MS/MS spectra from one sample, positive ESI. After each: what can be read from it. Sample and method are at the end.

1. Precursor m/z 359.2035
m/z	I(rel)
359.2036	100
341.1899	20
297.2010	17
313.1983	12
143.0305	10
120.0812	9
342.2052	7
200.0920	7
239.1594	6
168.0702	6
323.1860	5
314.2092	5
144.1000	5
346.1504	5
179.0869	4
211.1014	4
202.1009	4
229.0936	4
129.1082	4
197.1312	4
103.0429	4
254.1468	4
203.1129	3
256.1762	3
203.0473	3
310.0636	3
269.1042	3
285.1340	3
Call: Neutral losses: CH2O2 to 313.1983. Low-mass fragments fit 120.0812 C8H10N+. Often a marker: 120.0812 (phenylalanine immonium); isomers are possible. Formula: undetermined. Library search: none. Observed at 3.2 min.

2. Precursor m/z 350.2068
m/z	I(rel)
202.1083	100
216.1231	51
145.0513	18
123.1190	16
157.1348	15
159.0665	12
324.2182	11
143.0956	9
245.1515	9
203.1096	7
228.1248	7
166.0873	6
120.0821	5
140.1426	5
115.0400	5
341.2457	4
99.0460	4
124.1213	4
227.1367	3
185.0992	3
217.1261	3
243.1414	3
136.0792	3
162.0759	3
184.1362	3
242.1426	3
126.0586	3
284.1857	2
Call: Low-mass fragments fit 157.1348 C8H17N2O+, 120.0821 C8H10N+. Ranked ion formulas (unconfirmed): C18H28N3O4+ (score 0.33, explains 60%). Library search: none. Observed at 3.1 min.

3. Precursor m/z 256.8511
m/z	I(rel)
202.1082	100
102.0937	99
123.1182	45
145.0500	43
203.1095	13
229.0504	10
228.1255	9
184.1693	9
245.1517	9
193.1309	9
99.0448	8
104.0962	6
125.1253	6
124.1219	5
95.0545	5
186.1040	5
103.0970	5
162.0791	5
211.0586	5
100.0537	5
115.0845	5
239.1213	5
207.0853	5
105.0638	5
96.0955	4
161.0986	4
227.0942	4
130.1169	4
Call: Formula: undetermined. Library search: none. Observed at 3.2 min.

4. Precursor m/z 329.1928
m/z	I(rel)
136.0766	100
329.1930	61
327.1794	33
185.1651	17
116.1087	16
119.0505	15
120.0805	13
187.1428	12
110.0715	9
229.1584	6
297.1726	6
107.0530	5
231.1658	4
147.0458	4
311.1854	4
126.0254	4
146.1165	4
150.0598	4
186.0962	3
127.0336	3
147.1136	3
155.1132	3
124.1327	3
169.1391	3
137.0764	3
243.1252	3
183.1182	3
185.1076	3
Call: Formula: undetermined. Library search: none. Observed at 2.6 min.

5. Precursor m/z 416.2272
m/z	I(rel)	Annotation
216.1234	100	C10H18NO4+
202.1076	59	C9H16NO4+
183.1163	23	C14H15+
159.0658	22	C7H11O4+
123.1183	19	C9H15+
145.0516	16	C9H7NO+•
416.2262	14	precursor
116.0732	11
203.1046	10
217.1284	10
185.1638	8
102.0956	8
256.0709	8
160.0728	7
173.1289	7
143.1210	7
187.1076	6
174.1348	5
129.1022	5
185.0989	5
203.0642	5
110.0725	5
130.0884	5
159.1107	5
215.1385	5
103.0445	4
119.0843	4
99.0446	4	C5H7O2+
Call: C20H34NO8+; most likely C20H33NO8 as [M+H]+. No structure assigned. A better scan would help confirm this. Estimated probability 0.88. Observed at 2.7 min.
Possible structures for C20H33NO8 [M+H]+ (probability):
- COC(=O)CCC(=O)OCCN1C(C)(C)CC(OC(=O)CCC(=O)O)CC1(C)C (in silico): 0.14
- something else: 0.86

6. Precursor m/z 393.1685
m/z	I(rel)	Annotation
130.0518	100
220.0972	44
217.0822	41	C8H13N2O5+
154.0501	29	C7H8NO3+
110.0724	24
136.0777	22
116.0690	20
199.0760	20
159.1190	19
137.0999	19
120.0840	17	C5H14NS+
138.0221	17	C3H8NO3S+
200.0551	14	C8H10NO5+
171.0810	13	C12H11O+
231.1129	13	C13H15N2O2+
159.0851	12	C8H15OS+
213.0835	12	C10H15NO2S+•
235.1313	12	C9H19N2O5+
226.1237	12	C15H16NO+
125.0990	11
229.1547	11	C11H21N2O3+
137.0802	11
179.0717	10	C10H11O3+
319.1339	10	C13H23N2O5S+ (C3H6O2 lost)
196.0573	10
95.0876	10
120.9982	10
122.0258	10
Call: C16H29N2O7S+; most likely C16H28N2O7S as [M+H]+. No structure assigned. A better scan would help confirm this. Estimated probability 0.82. Observed at 2.8 min.

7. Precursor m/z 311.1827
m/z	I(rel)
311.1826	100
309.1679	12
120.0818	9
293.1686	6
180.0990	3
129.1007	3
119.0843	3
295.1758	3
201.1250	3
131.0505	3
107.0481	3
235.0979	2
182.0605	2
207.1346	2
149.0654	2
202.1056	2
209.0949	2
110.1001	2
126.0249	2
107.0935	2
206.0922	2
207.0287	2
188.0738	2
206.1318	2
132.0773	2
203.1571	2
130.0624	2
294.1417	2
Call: Formula: undetermined. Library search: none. Observed at 3.1 min.

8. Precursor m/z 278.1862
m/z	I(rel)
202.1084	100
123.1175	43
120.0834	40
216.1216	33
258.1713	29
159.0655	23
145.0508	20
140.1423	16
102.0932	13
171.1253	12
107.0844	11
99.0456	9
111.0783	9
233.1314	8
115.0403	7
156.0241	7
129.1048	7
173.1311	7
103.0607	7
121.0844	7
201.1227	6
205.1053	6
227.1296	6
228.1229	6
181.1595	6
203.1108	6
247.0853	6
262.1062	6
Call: Low-mass fragments fit 123.1175 C9H15+. Formula: undetermined. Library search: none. Observed at 3.0 min.

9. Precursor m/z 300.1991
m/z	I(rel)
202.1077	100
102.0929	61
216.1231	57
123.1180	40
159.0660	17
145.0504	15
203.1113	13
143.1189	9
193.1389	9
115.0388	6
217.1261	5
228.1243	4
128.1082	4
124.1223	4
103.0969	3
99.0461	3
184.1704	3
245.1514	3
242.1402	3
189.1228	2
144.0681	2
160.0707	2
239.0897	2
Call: Likely magnesium adduct ion: MgC12H31NO4Na+. Estimated probability 0.56. Observed at 2.9 min.

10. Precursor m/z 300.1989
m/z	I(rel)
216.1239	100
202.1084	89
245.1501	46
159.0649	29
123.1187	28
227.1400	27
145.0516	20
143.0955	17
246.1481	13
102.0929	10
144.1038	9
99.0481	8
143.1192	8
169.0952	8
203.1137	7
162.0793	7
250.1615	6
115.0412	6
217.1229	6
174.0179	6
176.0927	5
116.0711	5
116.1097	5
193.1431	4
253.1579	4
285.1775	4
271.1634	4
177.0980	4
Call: Low-mass fragments fit 116.0711 C5H10NO2+. Formula: undetermined. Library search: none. Observed at 2.8 min.

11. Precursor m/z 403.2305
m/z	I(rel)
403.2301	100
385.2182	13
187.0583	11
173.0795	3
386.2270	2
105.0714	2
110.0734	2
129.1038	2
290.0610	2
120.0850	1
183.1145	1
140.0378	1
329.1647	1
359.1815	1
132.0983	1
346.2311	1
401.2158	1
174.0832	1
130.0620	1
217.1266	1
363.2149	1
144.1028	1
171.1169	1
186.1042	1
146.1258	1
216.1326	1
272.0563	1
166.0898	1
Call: Low-mass fragments fit 171.1169 C13H15+, 144.1028 C7H14NO2+, 129.1038 C6H13N2O+. Formula: undetermined. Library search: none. Observed at 3.2 min.

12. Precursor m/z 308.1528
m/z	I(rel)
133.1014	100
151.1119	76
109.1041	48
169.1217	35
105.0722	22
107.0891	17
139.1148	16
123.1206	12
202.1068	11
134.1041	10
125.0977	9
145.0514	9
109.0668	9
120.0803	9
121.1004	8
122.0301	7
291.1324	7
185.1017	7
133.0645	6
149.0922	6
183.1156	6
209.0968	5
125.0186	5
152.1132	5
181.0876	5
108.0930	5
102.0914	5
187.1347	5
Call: Low-mass fragments fit 149.0922 C5H13N2O3+, 133.1014 C10H13+. Formula: undetermined. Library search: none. Observed at 2.7 min.

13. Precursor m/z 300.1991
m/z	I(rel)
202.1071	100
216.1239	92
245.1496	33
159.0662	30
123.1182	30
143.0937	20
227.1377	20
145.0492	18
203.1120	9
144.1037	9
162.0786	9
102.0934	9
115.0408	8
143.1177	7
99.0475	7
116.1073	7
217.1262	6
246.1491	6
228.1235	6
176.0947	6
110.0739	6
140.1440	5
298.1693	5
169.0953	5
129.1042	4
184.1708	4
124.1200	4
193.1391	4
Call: Low-mass fragments fit 140.1440 C9H18N+, 123.1182 C9H15+. Formula: undetermined. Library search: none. Observed at 2.8 min.

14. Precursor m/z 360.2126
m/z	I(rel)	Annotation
201.1237	100	C9H17N2O3+
156.1036	42
183.1143	32	C9H15N2O2+
200.1402	26	C9H18N3O2+
141.1024	25	C7H13N2O+
155.1202	12
166.0880	11	C9H12NO2+
202.1229	11	C13H16NO+
132.1053	11
187.1052	11
138.0936	10
213.1263	8
120.0818	8	C8H10N+
212.0960	8
110.0755	7
229.1191	7	C10H17N2O4+
129.1053	7
341.1937	6
133.0597	6
279.1737	5
211.1099	5	C10H15N2O3+
360.2104	4	precursor
200.0912	4	C9H14NO4+
184.0969	4	C9H14NO3+
247.1350	4	C15H19O3+
214.1249	4
215.1354	4
185.0762	4
Call: C16H30N3O6+; most likely C16H29N3O6 as [M+H]+. No structure assigned. Estimated probability 0.72. Observed at 2.9 min.

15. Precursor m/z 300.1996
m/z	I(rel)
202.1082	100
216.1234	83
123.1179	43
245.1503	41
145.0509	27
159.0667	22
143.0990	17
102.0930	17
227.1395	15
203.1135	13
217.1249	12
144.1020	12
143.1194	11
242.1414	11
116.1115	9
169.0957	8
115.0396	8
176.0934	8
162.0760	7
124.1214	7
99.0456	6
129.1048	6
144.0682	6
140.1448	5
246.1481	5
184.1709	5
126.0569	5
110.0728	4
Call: Low-mass fragments fit 140.1448 C9H18N+, 123.1179 C9H15+. Formula: undetermined. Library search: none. Observed at 2.8 min.

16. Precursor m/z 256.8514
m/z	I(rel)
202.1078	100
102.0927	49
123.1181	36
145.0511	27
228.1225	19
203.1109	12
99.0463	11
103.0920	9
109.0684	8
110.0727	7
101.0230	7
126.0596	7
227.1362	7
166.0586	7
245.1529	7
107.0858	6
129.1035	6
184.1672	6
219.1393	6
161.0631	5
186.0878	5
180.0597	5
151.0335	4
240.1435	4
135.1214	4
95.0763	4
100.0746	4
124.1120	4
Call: Formula: undetermined. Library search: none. Observed at 3.0 min.

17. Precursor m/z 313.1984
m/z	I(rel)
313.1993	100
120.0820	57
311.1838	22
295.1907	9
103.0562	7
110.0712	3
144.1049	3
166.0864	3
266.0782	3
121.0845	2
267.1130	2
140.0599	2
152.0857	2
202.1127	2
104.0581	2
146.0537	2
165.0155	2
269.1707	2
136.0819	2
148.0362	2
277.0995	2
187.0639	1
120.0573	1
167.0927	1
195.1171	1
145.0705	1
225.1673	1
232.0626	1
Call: Neutral losses: H2O to 295.1907. Low-mass fragments fit 110.0712 C5H8N3+. Ranked ion formulas (unconfirmed): C13H25N6O3+ (score 0.19, explains 56%). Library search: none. Observed at 3.1 min.

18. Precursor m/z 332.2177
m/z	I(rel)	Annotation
173.1299	100	C8H17N2O2+
200.0865	23
128.1087	18
174.1331	11
110.0748	11
112.1131	10	C7H14N+
120.0548	10
159.0872	9
116.1084	8	C6H14NO+
219.1292	8
201.1201	7
157.0798	7
141.0138	7
158.0622	5
175.0875	5	C10H11N2O+
164.0443	5
171.1182	5	C13H15+
237.1367	5
129.1057	5
136.0774	5
196.1367	5
166.0668	5	C12H8N+
144.1029	4	C7H14NO2+
202.0802	4
199.1855	4
130.0655	4	C9H8N+
143.1181	4	C7H15N2O+
261.1405	4
Call: C15H30N3O5+; most likely C15H29N3O5 as [M+H]+. No structure assigned. Estimated probability 0.75. Observed at 2.9 min.
Possible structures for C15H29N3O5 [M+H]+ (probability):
- Ser-Leu-Leu, CC(C)CC(NC(=O)C(CC(C)C)NC(=O)C(N)CO)C(=O)O: 0.18
- Thr-Val-Leu, CC(C)CC(NC(=O)C(NC(=O)C(N)C(C)O)C(C)C)C(=O)O: 0.11
- Ser-Ile-Ile, CCC(C)C(NC(=O)C(NC(=O)C(N)CO)C(C)CC)C(=O)O: 0.08
- Ser-Leu-Ile, CCC(C)C(NC(=O)C(CC(C)C)NC(=O)C(N)CO)C(=O)O: 0.05
- Ser-Ile-Leu, CCC(C)C(NC(=O)C(N)CO)C(=O)NC(CC(C)C)C(=O)O: 0.04
- something else: 0.54

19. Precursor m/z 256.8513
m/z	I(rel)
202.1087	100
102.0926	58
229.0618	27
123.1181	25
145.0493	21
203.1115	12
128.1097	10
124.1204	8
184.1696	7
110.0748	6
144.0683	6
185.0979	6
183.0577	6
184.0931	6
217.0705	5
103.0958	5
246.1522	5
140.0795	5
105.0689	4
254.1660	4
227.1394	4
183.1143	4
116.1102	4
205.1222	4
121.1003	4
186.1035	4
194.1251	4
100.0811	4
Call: Formula: undetermined. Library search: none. Observed at 3.1 min.

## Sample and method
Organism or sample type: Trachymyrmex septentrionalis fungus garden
MS platform: maXis
Sample: method: C18 reversed phase, ESI positive, maXis Q-TOF; material: fungus garden; extract: dichloromethane:methanol 2:1
Project: 3D Trachymyrmex septentrionalis fungus garden deconstruction
